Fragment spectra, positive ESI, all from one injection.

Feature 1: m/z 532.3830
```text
532.386 | 1000 precursor
515.356 | 326 C28H51O8+ loss of NH3
403.233 | 142 C20H35O8+
277.218 | 89
473.207 | 65
177.114 | 53
497.398 | 49
321.239 | 34
435.381 | 34
233.198 | 33
473.190 | 30
165.095 | 29
121.056 | 29
133.087 | 25
530.667 | 25
515.392 | 25
221.140 | 24
233.185 | 23
89.060 | 15
253.139 | 9
59.059 | 8
359.195 | 8
```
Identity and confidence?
Tentatively CC(C)(C)CC(C)(C)c1ccc(OCCOCCOCCOCCOCCOCCOCCO)cc1 (C28H50O8, [M+NH4]+). A better scan would help confirm this. Confidence 0.60. Observed at 66 s.
Ranked candidates for C28H50O8 [M+NH4]+: CC(C)(C)CC(C)(C)c1ccc(OCCOCCOCCOCCOCCOCCOCCO)cc1 0.60 | CCCCCC(C)(C)c1ccc(OCCOCCOCCOCCOCCOCCOCCO)cc1 0.04 | CCCCCCCCc1ccc(OCCOCCOCCOCCOCCOCCOCCO)cc1 0.03 | none of these 0.33

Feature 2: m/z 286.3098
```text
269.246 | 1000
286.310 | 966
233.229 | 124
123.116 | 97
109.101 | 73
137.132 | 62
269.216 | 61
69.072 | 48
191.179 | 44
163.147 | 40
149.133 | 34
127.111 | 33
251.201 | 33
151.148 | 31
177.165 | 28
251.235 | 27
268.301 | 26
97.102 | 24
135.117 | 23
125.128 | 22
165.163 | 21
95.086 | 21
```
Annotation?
Tentative composition C18H40NO+. The call may need more than this one scan. Some main peaks are unassigned, so the spectrum may be mixed. Observed at 65 s.

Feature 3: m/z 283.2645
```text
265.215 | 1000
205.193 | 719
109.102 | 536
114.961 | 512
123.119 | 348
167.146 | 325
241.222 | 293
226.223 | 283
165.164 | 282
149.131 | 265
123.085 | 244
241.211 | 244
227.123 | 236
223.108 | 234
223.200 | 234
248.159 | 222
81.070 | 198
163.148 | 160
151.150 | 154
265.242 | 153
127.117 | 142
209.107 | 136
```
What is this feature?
By mass alone: 165.164 C12H21+, 109.102 C8H13+, 81.070 C6H9+. No confident formula. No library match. Observed at 65 s.

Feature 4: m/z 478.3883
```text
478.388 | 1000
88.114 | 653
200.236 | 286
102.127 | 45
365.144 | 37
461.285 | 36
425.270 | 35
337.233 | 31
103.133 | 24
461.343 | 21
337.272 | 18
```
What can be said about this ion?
Tentative composition C29H52NO4+. Observed at 66 s.

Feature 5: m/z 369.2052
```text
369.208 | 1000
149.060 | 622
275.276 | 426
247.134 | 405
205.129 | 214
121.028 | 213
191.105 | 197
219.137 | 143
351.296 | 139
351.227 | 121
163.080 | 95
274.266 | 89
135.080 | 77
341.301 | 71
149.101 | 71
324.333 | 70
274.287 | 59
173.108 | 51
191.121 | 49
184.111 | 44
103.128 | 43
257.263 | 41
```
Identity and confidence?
The ion is C23H29O4+. A better scan would help confirm this. Observed at 65 s.

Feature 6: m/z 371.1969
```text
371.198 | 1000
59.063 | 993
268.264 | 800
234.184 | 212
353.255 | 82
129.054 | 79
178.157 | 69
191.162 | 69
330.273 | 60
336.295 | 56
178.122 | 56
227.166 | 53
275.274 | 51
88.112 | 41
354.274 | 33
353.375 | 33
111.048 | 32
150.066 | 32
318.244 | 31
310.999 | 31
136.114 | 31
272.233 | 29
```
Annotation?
The ion is C21H27N2O4+. Another ion of the same compound would help confirm this. Observed at 63 s.

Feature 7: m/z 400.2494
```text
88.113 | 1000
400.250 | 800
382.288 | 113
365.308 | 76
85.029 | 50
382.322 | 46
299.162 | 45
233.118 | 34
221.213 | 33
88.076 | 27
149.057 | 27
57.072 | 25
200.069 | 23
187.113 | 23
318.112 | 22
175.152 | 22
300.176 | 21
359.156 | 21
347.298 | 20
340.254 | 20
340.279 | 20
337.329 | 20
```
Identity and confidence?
By mass alone: 88.113 C5H14N+. Formula candidates: C24H34NO4+ (44% of fragment height). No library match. Observed at 63 s.

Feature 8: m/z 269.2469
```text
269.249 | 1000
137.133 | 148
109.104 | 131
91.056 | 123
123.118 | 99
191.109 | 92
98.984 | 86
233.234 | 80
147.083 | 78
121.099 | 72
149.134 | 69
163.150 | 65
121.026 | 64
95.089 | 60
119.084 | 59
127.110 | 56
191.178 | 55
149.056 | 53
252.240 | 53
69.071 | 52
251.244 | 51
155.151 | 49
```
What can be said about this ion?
Tentative composition C17H33O2+. Observed at 64 s.

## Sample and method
Organism: Mus musculus
Strain: C57BL/6
Treatment: high-fat diet, diet reversed to control
Material: sciatic nerve
Time: 24 weeks of age
Title: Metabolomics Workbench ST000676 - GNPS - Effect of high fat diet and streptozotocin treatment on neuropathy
